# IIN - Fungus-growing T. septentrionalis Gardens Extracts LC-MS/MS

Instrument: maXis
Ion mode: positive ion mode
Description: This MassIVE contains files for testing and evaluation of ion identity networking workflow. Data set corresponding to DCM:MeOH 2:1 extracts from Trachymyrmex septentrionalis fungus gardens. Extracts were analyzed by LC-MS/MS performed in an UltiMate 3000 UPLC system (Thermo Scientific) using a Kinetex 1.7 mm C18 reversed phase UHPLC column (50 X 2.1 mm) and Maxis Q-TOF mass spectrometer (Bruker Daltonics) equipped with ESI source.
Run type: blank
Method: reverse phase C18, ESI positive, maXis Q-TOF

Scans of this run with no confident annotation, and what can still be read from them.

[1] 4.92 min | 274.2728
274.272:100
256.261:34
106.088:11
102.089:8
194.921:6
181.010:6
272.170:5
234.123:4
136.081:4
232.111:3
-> Ion formula C16H36NO2+; adduct and structure open.

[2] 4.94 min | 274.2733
274.274:100 C16H36NO2+ (precursor)
256.266:22 C16H34NO+ (loss of H2O)
106.085:5 C4H12NO2+
102.080:4
257.262:3
111.082:2 C7H11O+
212.237:2 C14H30N+ (loss of C2H6O2)
175.953:2
183.036:2
230.246:2 C14H32NO+ (loss of C2H4O)
-> Tentatively Lauryldiethanolamine, CCCCCCCCCCCCN(CCO)CCO or a related isomer (C16H35NO2, [M+H]+). Estimated probability 0.67.
Candidates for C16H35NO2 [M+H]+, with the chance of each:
Lauryldiethanolamine, CCCCCCCCCCCCN(CCO)CCO (67%)
not listed (33%)

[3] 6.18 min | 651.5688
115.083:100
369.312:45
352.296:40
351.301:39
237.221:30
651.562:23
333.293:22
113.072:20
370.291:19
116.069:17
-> Low-mass fragments fit 116.069 C5H10NO2+, 113.072 C5H9N2O+. No confident formula. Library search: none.

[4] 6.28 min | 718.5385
577.526:100
195.000:51
578.517:39 C36H68NO4+
575.497:33
109.101:28 C8H13+
135.116:24 C10H15+
136.119:21
523.477:14
579.536:13 C37H71O4+
239.234:12
-> Ion formula C39H77NO8P+; adduct and structure open. Class: Glycerophospholipids. Estimated probability 0.98.

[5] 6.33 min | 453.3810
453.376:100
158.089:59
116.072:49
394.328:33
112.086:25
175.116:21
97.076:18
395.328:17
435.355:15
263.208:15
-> Likely formula C25H48N4O3 ([M+H]+, ion C25H49N4O3+).

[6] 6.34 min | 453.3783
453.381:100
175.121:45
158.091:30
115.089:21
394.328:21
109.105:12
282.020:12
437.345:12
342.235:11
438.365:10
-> Likely formula C25H48N4O3 ([M+H]+, ion C25H49N4O3+).

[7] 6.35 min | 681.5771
115.086:100 C5H11N2O+
385.304:34 C21H41N2O4+
681.578:22 C40H77N2O6+ (precursor)
403.315:18 C21H43N2O5+
116.068:13
159.074:10
349.283:10 C21H37N2O2+
386.300:10
367.285:9 C22H39O4+
141.066:8 C6H9N2O2+
-> Tentative composition C40H77N2O6+. Estimated probability 0.57.
Candidates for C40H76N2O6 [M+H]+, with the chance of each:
CCCCCCCCCCCCCC(CC(=O)NC(CCCN)C(=O)O)OC(=O)C(O)CCCCCCCCC1CC1CCCCCC (20%)
CCCCCCCCCCCCCC(CC(=O)NC(CCCN)C(=O)O)OC(=O)CC(O)CCCCCCCC1CC1CCCCCC (3%)
not listed (77%)

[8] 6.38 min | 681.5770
115.086:100 C5H11N2O+
385.303:39 C21H41N2O4+
681.579:34 C40H77N2O6+ (precursor)
403.313:30 C21H43N2O5+
368.277:23 C21H38NO4+
173.090:19
367.293:17 C21H39N2O3+
349.288:15 C26H37+
411.362:14
174.073:13
-> Tentative composition C40H77N2O6+. Estimated probability 0.57.
Candidates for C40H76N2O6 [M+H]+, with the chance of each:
CCCCCCCCCCCCCC(CC(=O)NC(CCCN)C(=O)O)OC(=O)C(O)CCCCCCCCC1CC1CCCCCC (20%)
not listed (80%)

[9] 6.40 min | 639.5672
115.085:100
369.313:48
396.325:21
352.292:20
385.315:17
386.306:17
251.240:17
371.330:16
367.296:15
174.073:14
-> Tentative composition C38H75N2O5+.

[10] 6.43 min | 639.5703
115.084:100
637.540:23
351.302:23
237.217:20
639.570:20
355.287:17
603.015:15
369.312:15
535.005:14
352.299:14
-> Tentative composition C38H75N2O5+. A better scan would help confirm this.

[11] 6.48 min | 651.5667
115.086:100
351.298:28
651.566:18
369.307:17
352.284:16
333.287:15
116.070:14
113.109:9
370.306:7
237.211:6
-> Low-mass fragments fit 116.070 C5H10NO2+, 115.086 C5H11N2O+. No confident formula. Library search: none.

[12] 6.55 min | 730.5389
184.073:100 C5H15NO4P+
589.521:65 C38H69O4+
590.516:21 C37H68NO4+
127.073:14
639.849:14
115.086:14
695.527:13
209.186:13
577.494:12 C33H70O5P+
308.288:12
-> Tentative composition C40H77NO8P+. Class: Glycerophospholipids. Estimated probability 0.79.

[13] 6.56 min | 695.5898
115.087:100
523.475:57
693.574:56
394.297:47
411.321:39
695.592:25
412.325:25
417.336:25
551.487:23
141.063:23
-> Low-mass fragments fit 115.087 C5H11N2O+. No confident formula. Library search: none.

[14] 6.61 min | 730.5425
589.518:100 C38H69O4+
184.074:45
590.521:20
401.220:20
311.179:19
109.097:18
339.275:17
417.301:16
409.268:15
359.221:15
-> Tentative composition C40H77NO8P+. Class: Glycerophospholipids. A better scan would help confirm this. Estimated probability 0.79.

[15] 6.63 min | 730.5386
589.512:100
184.073:49 C5H15NO4P+
590.520:24
151.153:22
330.253:21
622.036:19
641.226:17
622.185:15
195.008:13
227.114:13
-> Tentative composition C40H77NO8P+. Class: Glycerophospholipids. Estimated probability 0.81.

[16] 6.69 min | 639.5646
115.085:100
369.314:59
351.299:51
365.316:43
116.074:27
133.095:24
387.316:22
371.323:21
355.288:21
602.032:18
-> Tentative composition C38H75N2O5+.

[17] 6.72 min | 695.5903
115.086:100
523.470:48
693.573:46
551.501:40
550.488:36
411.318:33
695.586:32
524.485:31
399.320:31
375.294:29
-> Low-mass fragments fit 115.086 C5H11N2O+. No confident formula. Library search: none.

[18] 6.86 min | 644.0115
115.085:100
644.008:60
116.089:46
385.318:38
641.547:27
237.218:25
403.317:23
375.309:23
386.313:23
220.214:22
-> Low-mass fragments fit 115.085 C5H11N2O+. No confident formula. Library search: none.

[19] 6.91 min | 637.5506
115.085:100 C5H11N2O+
352.286:99 C21H38NO3+
383.320:57
637.549:48 C38H73N2O5+ (precursor)
351.302:46 C21H39N2O2+
369.314:38
355.298:38 C20H39N2O3+
338.268:32 C20H36NO3+
365.317:26 C22H41N2O2+
370.310:26
-> Tentative composition C38H73N2O5+. Estimated probability 0.74.
Candidates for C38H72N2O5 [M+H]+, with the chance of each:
CCCCCCCC=CCCCCCCCC(=O)OC(CCCCCCCC)CCCCCCC(=O)NC(CCCN)C(=O)O (13%)
CCCCCCC=CCCCCCCCC(=O)OC(CCCCCCCC)CCCCCCCC(=O)NC(CCCN)C(=O)O (11%)
CCCCCCCCC=CCCCCCCCC(=O)OC(CCCCCCC)CCCCCCC(=O)NC(CCCN)C(=O)O (9%)
not listed (67%)

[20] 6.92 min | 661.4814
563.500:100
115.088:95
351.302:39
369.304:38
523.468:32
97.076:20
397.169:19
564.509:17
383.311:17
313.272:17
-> Low-mass fragments fit 115.088 C5H11N2O+, 97.076 C5H9N2+. No confident formula. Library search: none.

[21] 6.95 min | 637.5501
115.085:100 C5H11N2O+
351.299:52 C21H39N2O2+
337.279:26
116.070:20 C5H10NO2+
352.278:17
251.240:17
383.334:16
223.207:16 C15H27O+
369.313:15 C21H41N2O3+
334.297:14 C18H40NO4+
-> Likely formula C38H72N2O5 ([M+H]+, ion C38H73N2O5+). Class: Carboxylic acids and derivatives. Estimated probability 0.81.
Candidates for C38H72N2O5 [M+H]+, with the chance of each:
CCCCCCC=CCCCCCCCC(=O)OC(CCCCCCCC)CCCCCCCC(=O)NC(CCCN)C(=O)O (20%)
CCCCCCCC=CCCCCCCCC(=O)OC(CCCCCCCC)CCCCCCC(=O)NC(CCCN)C(=O)O (16%)
CCCCCC=CCCCCCCCC(=O)OC(CCCCCCCCC)CCCCCCCC(=O)NC(CCCN)C(=O)O (10%)
CCCCCCCCC=CCCCC(CCCCCCCC(=O)NC(CCCN)C(=O)O)OC(=O)CCCCCCCCCC (4%)
not listed (50%)

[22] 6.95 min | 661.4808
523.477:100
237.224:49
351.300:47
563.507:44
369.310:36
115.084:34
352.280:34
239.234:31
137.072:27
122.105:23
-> Mass differences fit H3PO4 to 563.507. No confident formula. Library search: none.

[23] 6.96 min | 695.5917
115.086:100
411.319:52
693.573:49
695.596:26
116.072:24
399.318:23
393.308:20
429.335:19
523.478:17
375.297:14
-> Low-mass fragments fit 116.072 C5H10NO2+, 115.086 C5H11N2O+. No confident formula. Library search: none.

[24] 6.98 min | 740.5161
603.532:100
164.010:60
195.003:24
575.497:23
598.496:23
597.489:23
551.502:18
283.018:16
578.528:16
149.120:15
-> Formula candidates: C41H75NO8P+ (score 0.10, explains 81%). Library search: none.

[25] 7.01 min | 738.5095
413.346:100
164.006:60
396.319:40
414.349:30
738.500:27 C39H74NNaO8P+ (precursor)
697.479:26
599.497:25
120.967:24 C2H2O4P+
325.275:24 C20H37O3+
109.098:22
-> A weak lead: PE 34:2, C39H74NO8P, [M+Na]+. Another ion of the same compound would help confirm this. Estimated probability 0.61.

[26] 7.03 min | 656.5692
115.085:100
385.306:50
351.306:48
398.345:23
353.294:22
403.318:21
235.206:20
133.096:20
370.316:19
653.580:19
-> Low-mass fragments fit 133.096 C5H13N2O2+, 115.085 C5H11N2O+. No confident formula. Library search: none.

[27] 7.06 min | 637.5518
115.085:100
352.287:30 C21H38NO3+
116.069:28 C5H10NO2+
369.320:20
383.330:19
351.298:18 C21H39N2O2+
337.285:17 C20H37N2O2+
366.299:17 C22H40NO3+
338.268:16 C20H36NO3+
637.550:16 C38H73N2O5+ (precursor)
-> Likely formula C38H72N2O5 ([M+H]+, ion C38H73N2O5+). Class: Carboxylic acids and derivatives. Estimated probability 0.74.
Candidates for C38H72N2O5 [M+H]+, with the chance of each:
CCCCCCCCC=CCCCCCCCC(=O)OC(CCCCCCC)CCCCCCC(=O)NC(CCCN)C(=O)O (15%)
CCCCCCCCCC=CCCCCCCCC(=O)OC(CCCCCC)CCCCCCC(=O)NC(CCCN)C(=O)O (15%)
CCCCCCC=CCCCCCCCC(=O)OC(CCCCCCCC)CCCCCCCC(=O)NC(CCCN)C(=O)O (10%)
CCCCCCCC=CCCCCCCCC(=O)OC(CCCCCCCC)CCCCCCC(=O)NC(CCCN)C(=O)O (4%)
not listed (56%)

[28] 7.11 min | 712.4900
575.501:100 C37H67O4+
164.007:20
549.496:17
111.117:15 C8H15+
712.495:13 C39H71NO8P+ (precursor)
121.101:13 C9H13+
571.469:12 C37H63O4+
120.966:11
669.472:10
299.261:10
-> Probably PE 34:4, C39H70NO8P, as [M+H]+. Estimated probability 0.74.

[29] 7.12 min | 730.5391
184.072:100 C5H15NO4P+
589.519:64 C38H69O4+
590.531:29
123.117:18 C9H15+
326.277:14
186.078:11
232.099:11
111.119:11
195.007:11
695.521:10
-> Tentative composition C40H77NO8P+. Class: Glycerophospholipids. Estimated probability 0.86.

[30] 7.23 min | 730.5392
184.071:100
589.524:53 C38H69O4+
590.517:26 C37H68NO4+
695.556:14
195.006:11
99.079:10
696.530:9
171.022:9
727.498:9
294.278:8 C19H36NO+
-> Tentative composition C40H77NO8P+. Class: Glycerophospholipids. Estimated probability 0.81.

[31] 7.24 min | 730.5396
184.073:100 C5H15NO4P+
589.522:65 C38H69O4+
590.535:25
669.539:14
237.222:14 C16H29O+
622.012:13
591.519:12
454.422:12 C28H56NO3+
165.163:12 C12H21+
565.525:12
-> Tentative composition C40H77NO8P+. Class: Glycerophospholipids. Estimated probability 0.80.

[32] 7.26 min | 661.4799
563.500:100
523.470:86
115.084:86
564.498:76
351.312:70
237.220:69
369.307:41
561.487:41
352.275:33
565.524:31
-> Tentative composition C36H70O8P+.

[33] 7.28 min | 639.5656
115.087:100 C5H11N2O+
351.300:33 C21H39N2O2+
116.069:25 C5H10NO2+
337.283:20 C20H37N2O2+
369.318:17
355.289:16
147.113:13 C6H15N2O2+
338.271:13
352.298:12
637.548:11
-> Likely formula C38H74N2O5 ([M+H]+, ion C38H75N2O5+). Class: Carboxylic acids and derivatives. Estimated probability 1.00.
Candidates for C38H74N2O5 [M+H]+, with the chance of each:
CCCCCCCCCCCCCCCCCC(=O)OC(CCCCCCC)CCCCCCC(=O)NC(CCCN)C(=O)O (15%)
CCCCCCCCCCCCCCCCC(=O)OC(CCCCCCCC)CCCCCCC(=O)NC(CCCN)C(=O)O (10%)
CCCCCCCCCCCCCCCCC(=O)OC(CCCCCCCCCCCCC)CC(=O)NC(CCCN)C(=O)O (in silico) (3%)
not listed (72%)

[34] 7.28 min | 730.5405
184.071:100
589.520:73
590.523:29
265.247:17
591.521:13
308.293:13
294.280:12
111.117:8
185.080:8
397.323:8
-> Tentative composition C40H77NO8P+.
